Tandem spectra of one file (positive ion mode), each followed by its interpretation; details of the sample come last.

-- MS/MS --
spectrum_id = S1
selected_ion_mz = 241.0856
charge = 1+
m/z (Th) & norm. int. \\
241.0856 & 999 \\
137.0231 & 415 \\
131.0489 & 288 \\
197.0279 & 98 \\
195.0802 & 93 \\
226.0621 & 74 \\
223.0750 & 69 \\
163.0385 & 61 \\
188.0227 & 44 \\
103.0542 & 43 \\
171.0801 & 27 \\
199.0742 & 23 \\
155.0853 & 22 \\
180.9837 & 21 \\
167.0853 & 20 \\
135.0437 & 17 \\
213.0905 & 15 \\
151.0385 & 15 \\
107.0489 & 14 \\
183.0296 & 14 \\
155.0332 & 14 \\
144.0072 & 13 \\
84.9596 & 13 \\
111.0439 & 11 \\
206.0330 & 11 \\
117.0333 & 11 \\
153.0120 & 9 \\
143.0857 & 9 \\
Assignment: [M+H]+ of C15H12O3; a weak lead is 7-Hydroxyflavanone, O=C1CC(c2ccccc2)Oc2cc(O)ccc21 or something close to it. Class: Flavonoids. It comes off at 255 s.
Candidates for C15H12O3 [M+H]+, with the chance of each: 7-Hydroxyflavanone, O=C1CC(c2ccccc2)Oc2cc(O)ccc21 28% | 6-Hydroxyflavanone, O=C1CC(c2ccccc2)Oc2ccc(O)cc21 12% | 2',4'-Dihydroxychalcone, O=C(C=Cc1ccccc1)c1ccc(O)cc1O 8% | none of these 52%
Peak assignments: m/z 103.0542 C8H7+ | m/z 131.0489 C9H7O+ | m/z 135.0437 C8H7O2+ | m/z 137.0231 C7H5O3+ | m/z 155.0853 C12H11+ (loss of C3H2O3) | m/z 163.0385 C9H7O3+ (loss of C6H6) | m/z 167.0853 C13H11+ (loss of C2H2O3) | m/z 171.0801 C12H11O+ (loss of C3H2O2) | m/z 195.0802 C14H11O+ (loss of CH2O2) | m/z 199.0742 C13H11O2+ (loss of C2H2O) | m/z 223.0750 C15H11O2+ (loss of H2O) | m/z 226.0621 C14H10O3+• | m/z 241.0856 C15H13O3+ (precursor)

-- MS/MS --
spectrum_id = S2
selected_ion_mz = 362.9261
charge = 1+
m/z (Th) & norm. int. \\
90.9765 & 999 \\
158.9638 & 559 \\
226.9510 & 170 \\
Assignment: Probably not a sample metabolite as such: salt cluster ion, C5H5O10Na6+. It comes off at 264 s.

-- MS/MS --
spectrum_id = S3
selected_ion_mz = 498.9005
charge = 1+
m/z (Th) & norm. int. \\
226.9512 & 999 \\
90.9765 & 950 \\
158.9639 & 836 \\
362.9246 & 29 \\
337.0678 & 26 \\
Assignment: Probably not a sample metabolite as such: salt cluster ion, C7H3O10F6Na6+. It comes off at 267 s.

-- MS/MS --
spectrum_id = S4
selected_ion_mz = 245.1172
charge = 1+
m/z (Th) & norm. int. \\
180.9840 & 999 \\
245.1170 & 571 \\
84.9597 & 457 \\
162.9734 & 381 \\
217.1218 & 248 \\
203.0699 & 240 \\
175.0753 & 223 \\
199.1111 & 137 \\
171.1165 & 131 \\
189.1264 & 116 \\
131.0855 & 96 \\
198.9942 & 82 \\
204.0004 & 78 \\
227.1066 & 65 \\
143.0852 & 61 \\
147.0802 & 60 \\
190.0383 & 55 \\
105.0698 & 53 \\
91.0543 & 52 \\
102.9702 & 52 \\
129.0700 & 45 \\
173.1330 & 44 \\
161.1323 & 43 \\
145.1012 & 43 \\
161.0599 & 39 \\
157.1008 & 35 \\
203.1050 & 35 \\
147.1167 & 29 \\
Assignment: The ion is C15H17O3+. Much of the strong signal is not assigned to this ion. It comes off at 269 s.

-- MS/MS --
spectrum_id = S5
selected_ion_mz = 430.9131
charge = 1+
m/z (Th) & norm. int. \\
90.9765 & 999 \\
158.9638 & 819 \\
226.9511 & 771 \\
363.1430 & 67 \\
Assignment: Probably not a sample metabolite as such: salt cluster ion, C6H6O12Na7+. It comes off at 274 s.

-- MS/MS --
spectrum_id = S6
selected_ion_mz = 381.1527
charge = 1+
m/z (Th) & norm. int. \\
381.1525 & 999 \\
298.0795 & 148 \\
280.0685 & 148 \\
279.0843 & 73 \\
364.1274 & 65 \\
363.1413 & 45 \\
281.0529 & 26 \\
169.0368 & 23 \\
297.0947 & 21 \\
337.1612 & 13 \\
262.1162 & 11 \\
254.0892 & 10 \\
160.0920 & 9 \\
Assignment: [M+Na]+ of C18H22N4O4; best candidate, uncertain: aurantiomide B, CC(C)CC1(O)N=C(O)C(CCC(N)=O)n2c1nc1ccccc1c2=O. It comes off at 276 s.
Candidates for C18H22N4O4 [M+Na]+, with the chance of each: aurantiomide B, CC(C)CC1(O)N=C(O)C(CCC(N)=O)n2c1nc1ccccc1c2=O 68% | none of these 32%
Peak assignments: m/z 169.0368 C8H6N2NaO+ | m/z 254.0892 C12H13N3NaO2+ | m/z 262.1162 C11H17N3NaO3+ | m/z 279.0843 C13H12N4NaO2+ | m/z 280.0685 C13H11N3NaO3+ | m/z 281.0529 C13H10N2NaO4+ | m/z 297.0947 C13H14N4NaO3+ (loss of C5H8O) | m/z 298.0795 C13H13N3NaO4+ (loss of C5H9N) | m/z 363.1413 C18H20N4NaO3+ (loss of H2O) | m/z 364.1274 C18H19N3NaO4+ (loss of NH3) | m/z 381.1525 C18H22N4NaO4+ (precursor)

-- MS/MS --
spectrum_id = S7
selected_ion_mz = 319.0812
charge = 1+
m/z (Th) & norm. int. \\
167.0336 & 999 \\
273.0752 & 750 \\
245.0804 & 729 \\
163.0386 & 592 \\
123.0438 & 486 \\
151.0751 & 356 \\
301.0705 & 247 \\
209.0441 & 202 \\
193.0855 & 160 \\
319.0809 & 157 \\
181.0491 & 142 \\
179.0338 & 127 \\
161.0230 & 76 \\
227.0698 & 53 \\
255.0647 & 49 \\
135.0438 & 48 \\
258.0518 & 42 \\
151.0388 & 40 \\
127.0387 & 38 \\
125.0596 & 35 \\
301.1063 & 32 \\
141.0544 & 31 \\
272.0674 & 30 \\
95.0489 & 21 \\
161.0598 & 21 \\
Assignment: [M+H]+ of C16H14O7; best candidate, uncertain: COc1cc(O)c2c(c1)OC(c1ccc(O)c(O)c1)C(O)C2=O. Class: Flavonoids. It comes off at 278 s.
Candidates for C16H14O7 [M+H]+, with the chance of each: COc1cc(O)c2c(c1)OC(c1ccc(O)c(O)c1)C(O)C2=O 57% | Cc1c(O)cc2c(c1O)C(=O)C(O)C(c1ccc(O)c(O)c1)O2 11% | Cc1c(O)cc(O)c2c1OC(c1ccc(O)c(O)c1)C(O)C2=O 5% | none of these 27%
Peak assignments: m/z 123.0438 C7H7O2+ | m/z 135.0438 C8H7O2+ | m/z 151.0388 C8H7O3+ | m/z 151.0751 C9H11O2+ | m/z 161.0230 C9H5O3+ | m/z 163.0386 C9H7O3+ | m/z 167.0336 C8H7O4+ | m/z 179.0338 C9H7O4+ | m/z 181.0491 C9H9O4+ | m/z 209.0441 C10H9O5+ | m/z 227.0698 C14H11O3+ (loss of C2H4O4) | m/z 245.0804 C14H13O4+ (loss of C2H2O3) | m/z 255.0647 C15H11O4+ (loss of CH2O2 + H2O) | m/z 273.0752 C15H13O5+ (loss of CH2O2) | m/z 301.0705 C16H13O6+ (loss of H2O) | m/z 319.0809 C16H15O7+ (precursor)

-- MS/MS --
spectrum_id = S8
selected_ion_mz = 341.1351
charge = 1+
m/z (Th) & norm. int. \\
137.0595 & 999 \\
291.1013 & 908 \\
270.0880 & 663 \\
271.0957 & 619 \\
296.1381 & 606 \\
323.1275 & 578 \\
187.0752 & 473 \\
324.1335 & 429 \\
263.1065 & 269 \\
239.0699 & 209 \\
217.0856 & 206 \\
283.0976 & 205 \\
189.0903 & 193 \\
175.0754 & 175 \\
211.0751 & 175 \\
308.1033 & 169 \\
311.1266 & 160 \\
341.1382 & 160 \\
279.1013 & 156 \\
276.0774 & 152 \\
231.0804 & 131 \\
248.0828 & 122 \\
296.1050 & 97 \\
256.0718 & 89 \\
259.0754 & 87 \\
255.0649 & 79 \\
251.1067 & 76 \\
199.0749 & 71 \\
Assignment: Ion formula probably C20H21O5+. It comes off at 278 s.
Peak assignments: m/z 137.0595 C8H9O2+ | m/z 175.0754 C11H11O2+ | m/z 187.0752 C12H11O2+ | m/z 189.0903 C12H13O2+ | m/z 199.0749 C13H11O2+ | m/z 211.0751 C14H11O2+ | m/z 217.0856 C13H13O3+ | m/z 231.0804 C17H11O+ | m/z 239.0699 C15H11O3+ | m/z 248.0828 C17H12O2+• | m/z 251.1067 C17H15O2+ (loss of C3H6O3) | m/z 255.0649 C15H11O4+ (loss of C5H10O) | m/z 259.0754 C18H11O2+ (loss of C2H10O3) | m/z 263.1065 C18H15O2+ (loss of C2H6O3) | m/z 270.0880 C16H14O4+• | m/z 271.0957 C16H15O4+ (loss of C4H6O) | m/z 276.0774 C18H12O3+• | m/z 279.1013 C18H15O3+ (loss of C2H6O2) | m/z 291.1013 C19H15O3+ (loss of CH6O2) | m/z 308.1033 C19H16O4+• | m/z 311.1266 C19H19O4+ (loss of CH2O) | m/z 323.1275 C20H19O4+ (loss of H2O) | m/z 341.1382 C20H21O5+ (precursor)

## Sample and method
Acquired on: Q Exactive
Study design: A natural product standard mixture of about 300 compounds was analysed by LC-MS/MS with post-column infusion of sodium acetate, ammonium acetate or water as control. The design tests whether adduct ion abundances respond to the infused salt, validating ion identity molecular networking.
Run details: material: NIH natural product standard mixture; treatment: post-column sodium acetate
Project: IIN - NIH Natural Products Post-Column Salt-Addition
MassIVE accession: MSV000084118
